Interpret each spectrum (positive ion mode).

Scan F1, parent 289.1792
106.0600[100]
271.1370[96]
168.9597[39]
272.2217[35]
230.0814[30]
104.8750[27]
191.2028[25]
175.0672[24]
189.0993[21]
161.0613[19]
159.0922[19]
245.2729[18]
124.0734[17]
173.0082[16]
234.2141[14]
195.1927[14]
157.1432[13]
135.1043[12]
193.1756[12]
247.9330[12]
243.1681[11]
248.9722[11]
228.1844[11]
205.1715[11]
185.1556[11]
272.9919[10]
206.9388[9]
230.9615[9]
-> Best ion formula, uncertain: C18H25O3+. This scan alone may not settle the call. Elutes at 45.2 min.

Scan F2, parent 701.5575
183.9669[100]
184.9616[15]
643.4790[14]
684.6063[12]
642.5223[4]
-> Best ion formula, uncertain: C39H78N2O6P+. This scan alone may not settle the call. Elutes at 46.1 min.

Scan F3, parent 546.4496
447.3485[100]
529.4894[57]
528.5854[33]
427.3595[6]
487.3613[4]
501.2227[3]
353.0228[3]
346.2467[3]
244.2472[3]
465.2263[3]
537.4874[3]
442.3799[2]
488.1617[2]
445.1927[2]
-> Best ion formula, uncertain: C34H60NO4+. This scan alone may not settle the call. Elutes at 45.4 min.

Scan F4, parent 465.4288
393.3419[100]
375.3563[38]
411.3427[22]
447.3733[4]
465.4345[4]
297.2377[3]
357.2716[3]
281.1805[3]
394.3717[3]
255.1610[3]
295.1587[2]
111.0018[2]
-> Best ion formula, uncertain: C30H57O3+. Another ion of the same compound would help confirm this. Much of the strong signal is not assigned to this ion. Elutes at 45.2 min.

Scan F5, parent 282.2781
265.2530[100] C18H33O+ (NH3 lost)
247.2411[57] C18H31+ (H2O + NH3 lost)
212.1417[4]
149.0891[4]
163.1212[4]
184.0842[3]
198.1472[3]
170.1083[3]
135.0511[3]
226.2055[3]
177.1269[3]
128.0328[2]
156.0921[2]
97.0523[2]
142.0830[2]
151.0612[2]
137.0775[2]
123.0478[2]
-> Best ion formula, uncertain: C18H36NO+. Elutes at 46.0 min.

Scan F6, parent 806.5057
588.4133[100]
370.2049[52] C25H26N2O+•
589.4095[11]
241.1117[8]
371.1923[3]
-> Tentatively Irganox 3114, CC(C)(C)c1cc(Cn2c(=O)n(Cc3cc(C(C)(C)C)c(O)c(C(C)(C)C)c3)c(=O)n(Cc3cc(C(C)(C)C)c(O)c(C(C)(C)C)c3)c2=O)cc(C(C)(C)C)c1O (C48H69N3O6, [M+Na]+). Class: Benzene and substituted derivatives. This scan alone may not settle the call. Elutes at 45.5 min.
Structure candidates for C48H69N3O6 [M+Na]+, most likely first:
Irganox 3114, CC(C)(C)c1cc(Cn2c(=O)n(Cc3cc(C(C)(C)C)c(O)c(C(C)(C)C)c3)c(=O)n(Cc3cc(C(C)(C)C)c(O)c(C(C)(C)C)c3)c2=O)cc(C(C)(C)C)c1O, p=64%
other, p=36%

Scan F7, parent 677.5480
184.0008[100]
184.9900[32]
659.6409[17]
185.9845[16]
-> Likely inorganic or metal-containing ion. This scan alone may not settle the call. Elutes at 44.9 min.

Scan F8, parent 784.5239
599.5275[100] C42H67N2+
437.3416[23] C30H45O2+
769.4886[14]
566.4060[14] C35H54N2O4+•
725.6123[12]
436.3042[12] C25H42NO5+
184.0283[11]
766.5763[11]
565.3740[10] C35H51NO5+•
728.4596[9] C44H62N3O6+ (C4H8 lost)
219.1076[8]
724.6650[7]
460.2437[7] C24H34N3O6+
643.6167[7]
260.2000[6] C17H26NO+
445.3697[5]
446.3735[5] C27H48N3O2+
459.2819[5]
346.1744[4] C18H24N3O4+
347.2277[3]
261.1280[3]
564.4081[3]
203.0965[3]
727.4552[3]
767.6041[2]
303.2896[2]
348.1523[2]
-> Ion C48H70N3O6+, likely [M+H]+ of C48H69N3O6; structure open. Another ion of the same compound would help confirm this. Elutes at 45.6 min.

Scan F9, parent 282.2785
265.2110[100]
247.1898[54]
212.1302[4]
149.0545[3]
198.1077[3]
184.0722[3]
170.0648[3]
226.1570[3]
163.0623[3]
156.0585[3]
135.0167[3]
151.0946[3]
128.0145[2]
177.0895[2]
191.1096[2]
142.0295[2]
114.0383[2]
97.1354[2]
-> Ion formula C18H36NO+; adduct and structure open. This scan alone may not settle the call. Much of the strong signal is not assigned to this ion. Elutes at 45.0 min.

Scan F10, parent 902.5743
469.4742[100] C34H61+
470.3450[97] C26H48NO6+
455.3651[87]
456.3989[61]
884.6638[30]
885.5573[24]
842.6849[23]
782.6818[22]
286.9670[14]
770.4721[10]
717.8192[10]
861.4752[10]
739.7624[10]
844.6871[9]
845.4408[9]
534.2637[8]
828.5886[8]
625.2907[8]
714.9060[7]
617.5835[7] C41H77O3+
889.4346[7]
762.5976[7]
675.5262[7]
817.6445[6]
896.4216[6]
860.3755[6]
647.5134[6] C40H72O4P+
631.7497[6]
-> Best ion formula, uncertain: C47H85NO13P+. Another ion of the same compound would help confirm this. Elutes at 45.5 min.

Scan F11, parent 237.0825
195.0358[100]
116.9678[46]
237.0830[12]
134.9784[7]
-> Probably not a sample metabolite as such: calcium adduct ion, CaC8H21O3S+. Elutes at 45.0 min.

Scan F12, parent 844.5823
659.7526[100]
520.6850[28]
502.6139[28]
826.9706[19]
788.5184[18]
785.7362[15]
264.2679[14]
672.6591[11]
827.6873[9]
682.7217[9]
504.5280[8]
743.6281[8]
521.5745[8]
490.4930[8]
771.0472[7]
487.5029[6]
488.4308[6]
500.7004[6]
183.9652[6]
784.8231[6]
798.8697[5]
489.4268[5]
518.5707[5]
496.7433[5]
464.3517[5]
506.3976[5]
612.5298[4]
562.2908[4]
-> Best ion formula, uncertain: C49H83NO8P+. Much of the strong signal is not assigned to this ion. Elutes at 45.6 min.

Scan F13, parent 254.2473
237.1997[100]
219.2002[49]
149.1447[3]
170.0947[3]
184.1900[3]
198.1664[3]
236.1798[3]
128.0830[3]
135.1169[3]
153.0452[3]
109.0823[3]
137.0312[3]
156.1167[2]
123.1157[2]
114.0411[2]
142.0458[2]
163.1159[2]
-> Ion formula C16H32NO+; adduct and structure open. This scan alone may not settle the call. Much of the strong signal is not assigned to this ion. Elutes at 45.2 min.

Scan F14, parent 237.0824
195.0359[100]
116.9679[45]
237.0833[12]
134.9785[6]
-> Probably not a sample metabolite as such: calcium adduct ion, CaC8H21O3S+. Elutes at 46.1 min.

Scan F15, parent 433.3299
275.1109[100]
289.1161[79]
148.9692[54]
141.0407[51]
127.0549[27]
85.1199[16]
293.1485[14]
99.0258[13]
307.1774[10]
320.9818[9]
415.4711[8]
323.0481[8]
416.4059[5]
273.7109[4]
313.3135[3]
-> Best ion formula, uncertain: C27H45O4+. This scan alone may not settle the call. Much of the strong signal is not assigned to this ion. Elutes at 45.3 min.

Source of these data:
Species: Homo sapiens
Mass spectrometer: LTQ Orbitrap Velos
Time: 3 hours
Treatment: MERS-CoV delta4b mutant infection
Material: Calu-3 2B4 cells
Method: lipidomics, positive mode
Data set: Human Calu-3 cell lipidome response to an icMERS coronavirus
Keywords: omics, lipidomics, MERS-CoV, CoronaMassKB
